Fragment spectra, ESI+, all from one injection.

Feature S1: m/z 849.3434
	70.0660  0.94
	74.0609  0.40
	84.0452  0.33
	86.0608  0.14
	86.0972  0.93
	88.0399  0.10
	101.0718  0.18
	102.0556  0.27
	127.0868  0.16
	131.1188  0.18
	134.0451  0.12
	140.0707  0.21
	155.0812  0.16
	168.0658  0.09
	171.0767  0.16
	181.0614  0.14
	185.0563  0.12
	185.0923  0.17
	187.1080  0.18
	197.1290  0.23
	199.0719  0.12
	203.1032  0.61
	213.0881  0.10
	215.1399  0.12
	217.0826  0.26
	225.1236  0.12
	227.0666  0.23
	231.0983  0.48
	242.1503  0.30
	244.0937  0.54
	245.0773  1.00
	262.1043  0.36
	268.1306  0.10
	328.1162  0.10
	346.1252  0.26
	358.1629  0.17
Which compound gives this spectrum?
Small ions: 171.0767 C7H11N2O3+, 168.0658 C8H10NO3+, 140.0707 C7H10NO2+, 131.1188 C6H15N2O+, 127.0868 C6H11N2O+, 102.0556 C4H8NO2+, 101.0718 C4H9N2O+, 88.0399 C3H6NO2+, 86.0972 C5H12N+, 86.0608 C4H8NO+, 84.0452 C4H6NO+, 74.0609 C3H8NO+. No confident formula. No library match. tR 1.9 min.

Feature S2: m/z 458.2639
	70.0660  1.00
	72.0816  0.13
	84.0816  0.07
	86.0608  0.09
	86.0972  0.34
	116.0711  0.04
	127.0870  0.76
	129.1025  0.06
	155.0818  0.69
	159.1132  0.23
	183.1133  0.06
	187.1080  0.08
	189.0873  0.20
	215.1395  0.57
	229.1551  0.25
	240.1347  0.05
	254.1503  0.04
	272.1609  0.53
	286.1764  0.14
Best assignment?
Small ions: 159.1132 C7H15N2O2+, 155.0818 C7H11N2O2+, 129.1025 C6H13N2O+, 127.0870 C6H11N2O+, 86.0972 C5H12N+, 86.0608 C4H8NO+, 84.0816 C5H10N+, 72.0816 C4H10N+, 70.0660 C4H8N+. Ranked ion formulas (unconfirmed): C23H37N3NaO5+ (100% of fragment height). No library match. tR 2.0 min.

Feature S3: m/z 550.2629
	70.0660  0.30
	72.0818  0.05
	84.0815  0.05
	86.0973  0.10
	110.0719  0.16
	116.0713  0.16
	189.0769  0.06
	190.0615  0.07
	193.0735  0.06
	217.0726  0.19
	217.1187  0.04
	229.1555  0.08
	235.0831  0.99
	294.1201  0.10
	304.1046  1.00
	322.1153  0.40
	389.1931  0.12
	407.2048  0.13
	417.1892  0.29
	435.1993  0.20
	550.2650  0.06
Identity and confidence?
Ion C24H36N7O8+, likely [M+H]+ of C24H35N7O8; structure open. (p = 0.86). tR 2.1 min.
Assigned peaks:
  m/z 70.0660 C4H8N+
  m/z 72.0818 C4H10N+
  m/z 84.0815 C5H10N+
  m/z 86.0973 C5H12N+
  m/z 110.0719 C5H8N3+
  m/z 116.0713 C5H10NO2+
  m/z 190.0615 C9H8N3O2+
  m/z 193.0735 C8H9N4O2+
  m/z 217.0726 C10H9N4O2+
  m/z 217.1187 C9H17N2O4+
  m/z 229.1555 C11H21N2O3+
  m/z 235.0831 C10H11N4O3+
  m/z 322.1153 C13H16N5O5+
  m/z 407.2048 C18H27N6O5+
  m/z 417.1892 C19H25N6O5+
  m/z 435.1993 C19H27N6O6+
  m/z 550.2650 C24H36N7O8+ (precursor)

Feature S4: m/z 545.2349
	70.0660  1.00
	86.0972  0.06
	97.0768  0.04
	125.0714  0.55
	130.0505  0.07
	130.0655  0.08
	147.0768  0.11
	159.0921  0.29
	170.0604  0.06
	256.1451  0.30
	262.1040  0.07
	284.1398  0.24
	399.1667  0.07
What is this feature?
Ion C25H33N6O8+, likely [M+H]+ of C25H32N6O8; structure open. This scan alone may not settle the call. (p = 0.83). tR 1.9 min.
Chance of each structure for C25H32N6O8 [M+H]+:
  NC(=O)CCC(NC(=O)C(CC(=O)O)NC(=O)C(Cc1c[nH]c2ccccc12)NC(=O)C1CCCN1)C(=O)O (in silico), p=0.17
  something else, p=0.83
Assigned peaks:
  m/z 70.0660 C4H8N+
  m/z 86.0972 C5H12N+
  m/z 97.0768 C5H9N2+
  m/z 125.0714 C6H9N2O+
  m/z 130.0505 C5H8NO3+
  m/z 130.0655 C9H8N+
  m/z 147.0768 C5H11N2O3+
  m/z 159.0921 C10H11N2+
  m/z 170.0604 C11H8NO+
  m/z 256.1451 C15H18N3O+
  m/z 262.1040 C9H16N3O6+
  m/z 284.1398 C16H18N3O2+
  m/z 399.1667 C20H23N4O5+

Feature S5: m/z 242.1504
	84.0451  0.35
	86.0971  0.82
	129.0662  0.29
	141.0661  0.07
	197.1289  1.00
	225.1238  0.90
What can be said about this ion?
Tentatively CC(C)CC1NC(=O)C(CCC(N)=O)NC1=O or a related isomer (C11H19N3O3, [M+H]+). (p = 0.64). tR 2.0 min.
Chance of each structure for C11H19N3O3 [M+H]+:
  CC(C)CC1NC(=O)C(CCC(N)=O)NC1=O, p=0.64
  3-(5-butan-2-yl-3,6-dioxopiperazin-2-yl)propanamide, CCC(C)C1NC(=O)C(CCC(N)=O)NC1=O (in silico), p=0.03
  something else, p=0.33
Assigned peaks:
  m/z 84.0451 C4H6NO+
  m/z 86.0971 C5H12N+
  m/z 129.0662 C5H9N2O2+
  m/z 141.0661 C6H9N2O2+
  m/z 197.1289 C10H17N2O2+
  m/z 225.1238 C11H17N2O3+

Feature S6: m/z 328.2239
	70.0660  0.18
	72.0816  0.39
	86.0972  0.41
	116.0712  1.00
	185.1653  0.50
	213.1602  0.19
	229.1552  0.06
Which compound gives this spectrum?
Tentatively Leu-Val-Pro, CC(C)CC(N)C(=O)NC(C(=O)N1CCCC1C(=O)O)C(C)C or a related isomer (C16H29N3O4, [M+H]+). Class: Carboxylic acids and derivatives. (p = 0.52). tR 2.1 min.
Chance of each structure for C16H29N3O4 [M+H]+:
  Ile-Val-Pro, CCC(C)C(N)C(=O)NC(C(=O)N1CCCC1C(=O)O)C(C)C, p=0.10
  Val-Ile-Pro, CCC(C)C(NC(=O)C(N)C(C)C)C(=O)N1CCCC1C(=O)O, p=0.08
  Leu-Val-Pro, CC(C)CC(N)C(=O)NC(C(=O)N1CCCC1C(=O)O)C(C)C, p=0.06
  Val-Leu-Pro, CC(C)CC(NC(=O)C(N)C(C)C)C(=O)N1CCCC1C(=O)O, p=0.04
  something else, p=0.72
Assigned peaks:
  m/z 70.0660 C4H8N+
  m/z 72.0816 C4H10N+
  m/z 86.0972 C5H12N+
  m/z 116.0712 C5H10NO2+
  m/z 185.1653 C10H21N2O+
  m/z 213.1602 C11H21N2O2+
  m/z 229.1552 C11H21N2O3+

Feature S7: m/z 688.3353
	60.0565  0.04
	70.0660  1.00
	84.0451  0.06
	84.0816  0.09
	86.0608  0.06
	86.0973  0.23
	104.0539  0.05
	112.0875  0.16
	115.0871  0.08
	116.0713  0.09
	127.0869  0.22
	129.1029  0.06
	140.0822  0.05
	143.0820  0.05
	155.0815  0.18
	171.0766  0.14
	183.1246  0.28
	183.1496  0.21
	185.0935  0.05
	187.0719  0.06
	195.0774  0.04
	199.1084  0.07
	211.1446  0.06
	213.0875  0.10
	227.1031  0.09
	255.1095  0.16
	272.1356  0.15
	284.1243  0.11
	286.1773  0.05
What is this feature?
Best ion formula, uncertain: C29H48N7O12+. What was isolated is the M+2 isotope of that ion. (p = 0.53). tR 2.1 min.

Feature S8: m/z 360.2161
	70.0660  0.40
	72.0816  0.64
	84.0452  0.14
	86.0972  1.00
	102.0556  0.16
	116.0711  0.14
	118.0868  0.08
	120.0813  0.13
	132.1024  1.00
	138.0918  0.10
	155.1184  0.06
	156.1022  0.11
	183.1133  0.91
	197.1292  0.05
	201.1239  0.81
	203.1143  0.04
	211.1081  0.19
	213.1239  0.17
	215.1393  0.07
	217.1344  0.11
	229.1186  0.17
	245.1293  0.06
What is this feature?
Small ions: 156.1022 C8H14NO2+, 155.1184 C8H15N2O+, 138.0918 C8H12NO+, 132.1024 C6H14NO2+, 120.0813 C8H10N+, 118.0868 C5H12NO2+, 116.0711 C5H10NO2+, 102.0556 C4H8NO2+, 86.0972 C5H12N+, 84.0452 C4H6NO+, 72.0816 C4H10N+. No confident formula. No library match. tR 2.0 min.

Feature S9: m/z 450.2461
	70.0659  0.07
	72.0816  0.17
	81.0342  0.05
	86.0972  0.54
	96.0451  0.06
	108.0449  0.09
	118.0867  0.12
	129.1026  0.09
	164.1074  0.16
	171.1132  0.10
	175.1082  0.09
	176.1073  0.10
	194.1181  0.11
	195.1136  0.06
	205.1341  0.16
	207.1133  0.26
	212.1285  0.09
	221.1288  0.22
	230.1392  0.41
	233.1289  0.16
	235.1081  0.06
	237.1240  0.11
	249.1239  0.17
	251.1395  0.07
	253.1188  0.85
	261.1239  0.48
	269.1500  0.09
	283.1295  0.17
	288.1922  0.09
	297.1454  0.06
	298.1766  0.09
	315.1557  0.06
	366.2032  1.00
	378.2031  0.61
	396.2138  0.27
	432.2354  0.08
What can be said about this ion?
Reads as magnesium adduct ion (MgC18H39N4O5Cl+). (p = 0.74). tR 2.0 min.

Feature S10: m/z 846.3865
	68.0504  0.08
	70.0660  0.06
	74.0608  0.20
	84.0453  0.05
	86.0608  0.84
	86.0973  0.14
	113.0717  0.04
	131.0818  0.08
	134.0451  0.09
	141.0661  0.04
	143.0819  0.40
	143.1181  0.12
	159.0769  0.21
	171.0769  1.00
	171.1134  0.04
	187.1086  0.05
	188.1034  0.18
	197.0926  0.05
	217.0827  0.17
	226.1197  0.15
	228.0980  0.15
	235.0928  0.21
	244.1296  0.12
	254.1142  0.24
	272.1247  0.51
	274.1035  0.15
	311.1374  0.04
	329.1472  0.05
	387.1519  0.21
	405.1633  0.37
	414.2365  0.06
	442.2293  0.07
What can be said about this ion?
Best ion formula, uncertain: C34H56N9O16+. (p = 0.79). tR 2.0 min.
Assigned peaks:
  m/z 68.0504 C4H6N+
  m/z 70.0660 C4H8N+
  m/z 74.0608 C3H8NO+
  m/z 84.0453 C4H6NO+
  m/z 86.0608 C4H8NO+
  m/z 86.0973 C5H12N+
  m/z 113.0717 C5H9N2O+
  m/z 131.0818 C5H11N2O2+
  m/z 134.0451 C4H8NO4+
  m/z 141.0661 C6H9N2O2+
  m/z 143.0819 C6H11N2O2+
  m/z 143.1181 C7H15N2O+
  m/z 159.0769 C6H11N2O3+
  m/z 171.0769 C7H11N2O3+
  m/z 171.1134 C8H15N2O2+
  m/z 187.1086 C8H15N2O3+
  m/z 188.1034 C7H14N3O3+
  m/z 197.0926 C9H13N2O3+
  m/z 217.0827 C8H13N2O5+
  m/z 226.1197 C10H16N3O3+
  m/z 228.0980 C9H14N3O4+
  m/z 235.0928 C8H15N2O6+
  m/z 244.1296 C10H18N3O4+
  m/z 254.1142 C11H16N3O4+
  m/z 272.1247 C11H18N3O5+
  m/z 274.1035 C10H16N3O6+
  m/z 311.1374 C14H15N8O+

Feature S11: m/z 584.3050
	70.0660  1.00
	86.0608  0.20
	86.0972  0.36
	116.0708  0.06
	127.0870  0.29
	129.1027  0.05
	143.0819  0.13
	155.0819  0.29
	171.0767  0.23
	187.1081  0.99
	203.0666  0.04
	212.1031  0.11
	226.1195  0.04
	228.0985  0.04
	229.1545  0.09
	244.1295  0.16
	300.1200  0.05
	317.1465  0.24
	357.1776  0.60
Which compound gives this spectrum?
Ion C25H42N7O9+, likely [M+H]+ of C25H41N7O9; structure open. Class: Polypeptides. (p = 0.81). tR 2.1 min.
Assigned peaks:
  m/z 70.0660 C4H8N+
  m/z 86.0608 C4H8NO+
  m/z 86.0972 C5H12N+
  m/z 116.0708 C5H10NO2+
  m/z 127.0870 C6H11N2O+
  m/z 129.1027 C6H13N2O+
  m/z 143.0819 C6H11N2O2+
  m/z 155.0819 C7H11N2O2+
  m/z 171.0767 C7H11N2O3+
  m/z 187.1081 C8H15N2O3+
  m/z 203.0666 C7H11N2O5+
  m/z 212.1031 C9H14N3O3+
  m/z 226.1195 C10H16N3O3+
  m/z 228.0985 C9H14N3O4+
  m/z 229.1545 C11H21N2O3+
  m/z 244.1295 C10H18N3O4+
  m/z 300.1200 C12H18N3O6+
  m/z 317.1465 C12H21N4O6+
  m/z 357.1776 C15H25N4O6+

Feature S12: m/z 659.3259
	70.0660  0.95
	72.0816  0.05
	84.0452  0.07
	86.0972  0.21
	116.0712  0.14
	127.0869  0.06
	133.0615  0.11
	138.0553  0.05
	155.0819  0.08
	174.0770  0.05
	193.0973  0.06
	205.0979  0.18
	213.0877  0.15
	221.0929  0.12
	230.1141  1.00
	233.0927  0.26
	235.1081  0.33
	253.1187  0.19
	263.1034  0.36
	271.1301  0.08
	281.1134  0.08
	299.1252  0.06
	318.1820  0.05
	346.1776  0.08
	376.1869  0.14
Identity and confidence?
Small ions: 155.0819 C7H11N2O2+, 127.0869 C6H11N2O+, 116.0712 C5H10NO2+, 86.0972 C5H12N+, 84.0452 C4H6NO+. No confident formula. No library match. tR 1.9 min.

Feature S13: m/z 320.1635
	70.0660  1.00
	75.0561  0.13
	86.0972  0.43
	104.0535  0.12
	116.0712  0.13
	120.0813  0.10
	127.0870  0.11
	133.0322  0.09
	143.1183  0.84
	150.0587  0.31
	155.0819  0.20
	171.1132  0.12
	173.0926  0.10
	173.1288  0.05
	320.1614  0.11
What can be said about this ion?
Ion C16H22N3O4+, likely [M+H]+ of C16H21N3O4; structure open. (p = 0.71). tR 1.9 min.
Chance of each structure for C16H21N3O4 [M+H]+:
  Pro-Gly-Phe, O=C(CNC(=O)C1CCCN1)NC(Cc1ccccc1)C(=O)O, p=0.14
  Phe-Pro-Gly, NC(Cc1ccccc1)C(=O)N1CCCC1C(=O)NCC(=O)O, p=0.08
  Gly-Pro-Phe, NCC(=O)N1CCCC1C(=O)NC(Cc1ccccc1)C(=O)O, p=0.06
  something else, p=0.72
Assigned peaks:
  m/z 70.0660 C4H8N+
  m/z 75.0561 C2H7N2O+
  m/z 86.0972 C5H12N+
  m/z 116.0712 C5H10NO2+
  m/z 120.0813 C8H10N+
  m/z 127.0870 C6H11N2O+
  m/z 143.1183 C7H15N2O+
  m/z 155.0819 C7H11N2O2+
  m/z 171.1132 C8H15N2O2+
  m/z 173.0926 C7H13N2O3+
  m/z 173.1288 C8H17N2O2+
  m/z 320.1614 C16H22N3O4+ (precursor)

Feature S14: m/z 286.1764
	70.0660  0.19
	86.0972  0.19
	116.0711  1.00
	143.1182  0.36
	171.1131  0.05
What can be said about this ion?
Tentatively Ala-Val-Pro, CC(N)C(=O)NC(C(=O)N1CCCC1C(=O)O)C(C)C or a related isomer (C13H23N3O4, [M+H]+). (p = 0.52). tR 2.0 min.
Chance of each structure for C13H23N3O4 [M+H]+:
  Ala-Val-Pro, CC(N)C(=O)NC(C(=O)N1CCCC1C(=O)O)C(C)C, p=0.52
  Val-Ala-Pro, CC(NC(=O)C(N)C(C)C)C(=O)N1CCCC1C(=O)O, p=0.04
  CC(C)CC(N)C(=O)NCC(=O)N1CCCC1C(=O)O, p=0.04
  something else, p=0.40
Assigned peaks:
  m/z 70.0660 C4H8N+
  m/z 86.0972 C5H12N+
  m/z 116.0711 C5H10NO2+
  m/z 143.1182 C7H15N2O+
  m/z 171.1131 C8H15N2O2+

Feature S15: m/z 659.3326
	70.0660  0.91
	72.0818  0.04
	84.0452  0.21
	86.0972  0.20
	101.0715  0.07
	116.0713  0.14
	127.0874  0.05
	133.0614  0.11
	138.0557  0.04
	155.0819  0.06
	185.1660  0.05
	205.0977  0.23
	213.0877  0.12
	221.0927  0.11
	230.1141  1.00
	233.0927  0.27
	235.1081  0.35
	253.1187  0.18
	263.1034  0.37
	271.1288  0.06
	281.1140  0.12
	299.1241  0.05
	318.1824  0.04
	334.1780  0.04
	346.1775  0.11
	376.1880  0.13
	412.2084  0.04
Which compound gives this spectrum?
Small ions: 155.0819 C7H11N2O2+, 116.0713 C5H10NO2+, 101.0715 C4H9N2O+, 86.0972 C5H12N+, 84.0452 C4H6NO+. No confident formula. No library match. tR 1.9 min.

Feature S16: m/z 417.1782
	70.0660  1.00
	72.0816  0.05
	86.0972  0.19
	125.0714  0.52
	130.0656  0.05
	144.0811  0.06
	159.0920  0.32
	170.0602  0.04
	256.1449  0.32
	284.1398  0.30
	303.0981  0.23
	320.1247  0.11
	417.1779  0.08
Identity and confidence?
Likely O=C(O)CC(NC(=O)C(Cc1c[nH]c2ccccc12)NC(=O)C1CCCN1)C(=O)O or a close isomer (C20H24N4O6, [M+H]+). (p = 0.73). tR 2.0 min.
Chance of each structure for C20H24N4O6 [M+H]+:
  O=C(O)CC(NC(=O)C(Cc1c[nH]c2ccccc12)NC(=O)C1CCCN1)C(=O)O, p=0.73
  something else, p=0.27
Assigned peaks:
  m/z 70.0660 C4H8N+
  m/z 72.0816 C4H10N+
  m/z 86.0972 C5H12N+
  m/z 125.0714 C6H9N2O+
  m/z 130.0656 C9H8N+
  m/z 144.0811 C10H10N+
  m/z 159.0920 C10H11N2+
  m/z 170.0602 C11H8NO+
  m/z 256.1449 C15H18N3O+
  m/z 284.1398 C16H18N3O2+
  m/z 303.0981 C15H15N2O5+
  m/z 320.1247 C15H18N3O5+
  m/z 417.1779 C20H25N4O6+ (precursor)

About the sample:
Source: Bacteroides vulgatus
Instrument: Q Exactive
Extract: methanol-water 4:1
Treatment: chemical mixture added
Method: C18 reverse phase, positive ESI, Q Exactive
Strain: ATCC 8482
Time: 24 h
Dataset: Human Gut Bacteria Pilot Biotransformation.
Keywords: biotransformation, hamburger
Repository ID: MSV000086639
